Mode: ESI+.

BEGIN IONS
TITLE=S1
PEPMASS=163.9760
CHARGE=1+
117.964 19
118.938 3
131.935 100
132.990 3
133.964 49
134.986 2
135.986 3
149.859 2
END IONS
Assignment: Reads as inorganic or metal-containing ion. A better scan would help confirm this. tR 18.2 min.

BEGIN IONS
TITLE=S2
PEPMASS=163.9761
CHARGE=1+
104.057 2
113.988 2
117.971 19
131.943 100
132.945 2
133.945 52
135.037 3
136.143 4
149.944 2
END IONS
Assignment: Reads as inorganic or metal-containing ion. A better scan would help confirm this. tR 18.2 min.

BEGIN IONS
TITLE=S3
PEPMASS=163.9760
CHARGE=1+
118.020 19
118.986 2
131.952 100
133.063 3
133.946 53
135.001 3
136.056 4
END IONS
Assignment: Reads as inorganic or metal-containing ion. A better scan would help confirm this. tR 18.2 min.

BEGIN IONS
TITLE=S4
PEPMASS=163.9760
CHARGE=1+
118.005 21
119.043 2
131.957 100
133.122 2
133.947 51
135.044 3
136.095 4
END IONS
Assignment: Reads as inorganic or metal-containing ion. A better scan would help confirm this. tR 18.2 min.

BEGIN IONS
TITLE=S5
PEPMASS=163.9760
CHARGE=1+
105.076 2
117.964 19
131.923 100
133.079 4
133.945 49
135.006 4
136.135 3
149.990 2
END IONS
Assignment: Reads as inorganic or metal-containing ion. tR 18.3 min.

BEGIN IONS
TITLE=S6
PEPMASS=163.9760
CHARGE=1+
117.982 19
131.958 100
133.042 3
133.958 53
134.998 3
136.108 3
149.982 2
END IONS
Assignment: Reads as inorganic or metal-containing ion. tR 18.3 min.

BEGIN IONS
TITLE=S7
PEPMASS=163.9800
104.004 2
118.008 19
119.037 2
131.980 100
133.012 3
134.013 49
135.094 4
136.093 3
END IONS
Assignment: Reads as inorganic or metal-containing ion. A better scan would help confirm this. tR 18.3 min.

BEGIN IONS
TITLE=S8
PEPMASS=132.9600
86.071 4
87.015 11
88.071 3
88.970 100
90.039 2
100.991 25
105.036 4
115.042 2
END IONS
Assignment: Reads as inorganic or metal-containing ion. A better scan would help confirm this. tR 18.3 min.

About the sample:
Acquired on: LTQ Orbitrap Velos (Thermo Scientific)
Run type: pooled QC
Project: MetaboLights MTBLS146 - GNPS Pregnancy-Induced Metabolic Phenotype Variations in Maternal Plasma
